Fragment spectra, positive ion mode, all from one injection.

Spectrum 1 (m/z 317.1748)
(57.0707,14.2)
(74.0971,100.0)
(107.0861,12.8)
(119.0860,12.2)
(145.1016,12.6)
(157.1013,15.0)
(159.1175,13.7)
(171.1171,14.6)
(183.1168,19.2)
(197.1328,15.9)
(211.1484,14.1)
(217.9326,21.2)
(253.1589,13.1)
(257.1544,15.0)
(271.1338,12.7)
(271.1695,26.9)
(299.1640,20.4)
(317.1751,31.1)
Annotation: Ion formula C19H25O4+; adduct and structure open. Confidence 1.00. Retention 6.7 min.
Annotated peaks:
- 317.1751: C19H25O4+ (precursor)
- 271.1695: C18H23O2+
- 271.1338: C17H19O3+
- 257.1544: C17H21O2+
- 253.1589: C18H21O+
- 211.1484: C16H19+
- 197.1328: C15H17+
- 183.1168: C14H15+
- 171.1171: C13H15+
- 159.1175: C12H15+
- 157.1013: C12H13+
- 145.1016: C11H13+
- 119.0860: C9H11+
- 107.0861: C8H11+
- 57.0707: C4H9+

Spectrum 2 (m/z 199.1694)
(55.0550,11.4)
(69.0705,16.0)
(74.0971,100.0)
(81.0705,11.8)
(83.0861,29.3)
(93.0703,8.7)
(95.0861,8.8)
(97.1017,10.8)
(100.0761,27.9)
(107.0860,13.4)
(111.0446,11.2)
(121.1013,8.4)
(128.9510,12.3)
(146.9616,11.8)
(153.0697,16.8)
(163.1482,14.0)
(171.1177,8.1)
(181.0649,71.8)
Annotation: Ion formula C12H23O2+; adduct and structure open. Much of the strong signal is not assigned to this ion. Retention 7.3 min.

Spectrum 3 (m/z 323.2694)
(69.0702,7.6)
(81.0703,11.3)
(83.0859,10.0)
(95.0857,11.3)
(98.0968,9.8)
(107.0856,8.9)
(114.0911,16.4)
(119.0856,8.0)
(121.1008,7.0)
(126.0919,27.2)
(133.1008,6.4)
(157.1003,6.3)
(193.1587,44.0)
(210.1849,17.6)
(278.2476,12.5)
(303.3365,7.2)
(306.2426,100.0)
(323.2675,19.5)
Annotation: Ion formula C19H35N2O2+; adduct and structure open. Confidence 0.96. Retention 8.9 min.
Annotated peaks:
- 323.2675: C19H35N2O2+ (precursor)
- 210.1849: C13H24NO+
- 193.1587: C13H21O+
- 133.1008: C10H13+
- 126.0919: C7H12NO+
- 121.1008: C9H13+
- 119.0856: C9H11+
- 114.0911: C6H12NO+
- 107.0856: C8H11+
- 98.0968: C6H12N+
- 95.0857: C7H11+
- 83.0859: C6H11+
- 81.0703: C6H9+
- 69.0702: C5H9+

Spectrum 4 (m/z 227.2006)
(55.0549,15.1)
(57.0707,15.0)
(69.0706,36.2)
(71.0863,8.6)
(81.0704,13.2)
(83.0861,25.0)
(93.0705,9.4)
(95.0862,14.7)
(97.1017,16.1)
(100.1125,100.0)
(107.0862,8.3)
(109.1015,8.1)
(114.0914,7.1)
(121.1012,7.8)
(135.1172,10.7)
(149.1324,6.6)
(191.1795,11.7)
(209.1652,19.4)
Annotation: Ion formula C14H27O2+; adduct and structure open. Confidence 1.00. Retention 8.9 min.
Annotated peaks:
- 191.1795: C14H23+
- 149.1324: C11H17+
- 121.1012: C9H13+
- 109.1015: C8H13+
- 107.0862: C8H11+
- 97.1017: C7H13+
- 95.0862: C7H11+
- 93.0705: C7H9+
- 83.0861: C6H11+
- 81.0704: C6H9+
- 71.0863: C5H11+
- 69.0706: C5H9+
- 57.0707: C4H9+
- 55.0549: C4H7+

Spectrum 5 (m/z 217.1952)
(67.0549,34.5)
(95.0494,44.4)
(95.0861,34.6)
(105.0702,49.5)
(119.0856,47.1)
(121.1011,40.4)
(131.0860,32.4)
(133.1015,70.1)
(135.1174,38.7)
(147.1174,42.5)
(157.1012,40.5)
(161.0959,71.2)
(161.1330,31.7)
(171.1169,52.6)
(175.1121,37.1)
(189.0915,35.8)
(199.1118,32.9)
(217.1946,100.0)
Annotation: Best ion formula, uncertain: C16H25+. Confidence 0.87. Retention 9.2 min.
Annotated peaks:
- 217.1946: C16H25+ (precursor)
- 161.1330: C12H17+
- 147.1174: C11H15+
- 135.1174: C10H15+
- 133.1015: C10H13+
- 131.0860: C10H11+
- 121.1011: C9H13+
- 119.0856: C9H11+
- 105.0702: C8H9+
- 95.0861: C7H11+
- 67.0549: C5H7+

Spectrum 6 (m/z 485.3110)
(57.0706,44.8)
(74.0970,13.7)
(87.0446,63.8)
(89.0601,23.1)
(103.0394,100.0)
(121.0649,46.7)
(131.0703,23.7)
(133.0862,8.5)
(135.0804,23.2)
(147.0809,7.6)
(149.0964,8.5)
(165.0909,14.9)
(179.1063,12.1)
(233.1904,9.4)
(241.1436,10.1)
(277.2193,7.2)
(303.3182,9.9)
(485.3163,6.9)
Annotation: Tentatively CCCCCCCCc1ccc(OCCOCCOCCOCCOCCOCC(=O)O)cc1 or a related isomer (C26H44O8, [M+H]+). Confidence 0.51. Retention 10.1 min.
Structure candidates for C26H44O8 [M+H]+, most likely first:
- CC(C)(C)CC(C)(C)c1ccc(OCCOCCOCCOCCOCCOCC(=O)O)cc1: 30%
- CCCCCCCCc1ccc(OCCOCCOCCOCCOCCOCC(=O)O)cc1: 29%
- none of these: 41%
Annotated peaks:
- 485.3163: C26H45O8+ (precursor)
- 241.1436: C13H21O4+
- 233.1904: C16H25O+
- 179.1063: C11H15O2+
- 165.0909: C10H13O2+
- 149.0964: C10H13O+
- 147.0809: C10H11O+
- 135.0804: C9H11O+
- 133.0862: C6H13O3+
- 131.0703: C6H11O3+
- 121.0649: C8H9O+
- 103.0394: C4H7O3+
- 89.0601: C4H9O2+
- 87.0446: C4H7O2+
- 57.0706: C4H9+

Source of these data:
Source given for the study: environmental samples
Acquired on: Q Exactive HF
Preparation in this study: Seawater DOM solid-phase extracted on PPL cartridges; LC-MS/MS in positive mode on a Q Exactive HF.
Extract: PPL solid-phase extraction
Material: seawater dissolved organic matter
Setting: incubation experiment E3
Method: LC-MS/MS positive mode, Q Exactive HF
Project: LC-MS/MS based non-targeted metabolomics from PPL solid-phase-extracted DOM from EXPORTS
Keywords: DOM, LC-MS/MS
Repository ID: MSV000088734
